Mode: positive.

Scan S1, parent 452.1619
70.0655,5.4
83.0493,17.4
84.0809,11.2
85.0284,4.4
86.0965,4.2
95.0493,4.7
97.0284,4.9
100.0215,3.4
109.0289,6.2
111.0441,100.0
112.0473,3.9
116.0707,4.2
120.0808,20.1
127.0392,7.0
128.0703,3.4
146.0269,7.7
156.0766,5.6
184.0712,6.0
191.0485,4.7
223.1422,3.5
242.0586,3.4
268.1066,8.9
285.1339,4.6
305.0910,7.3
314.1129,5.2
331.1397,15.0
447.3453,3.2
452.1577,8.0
Fragments with one fitting formula: 120.0808 C8H10N+, 84.0809 C5H10N+, 70.0655 C4H8N+. Often a marker: 120.0808 (phenylalanine immonium); isomers are possible. Retention 1.3 min.

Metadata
Organism: Homo sapiens
Acquired on: Q Exactive
Extract: ethanol-water (9:1)
Clinical group: healthy
Method: C18 positive ESI, Q Exactive
Material: feces
Data set: Amerindians UrbanizationGradient
Keywords: feces, urine, skin, urban
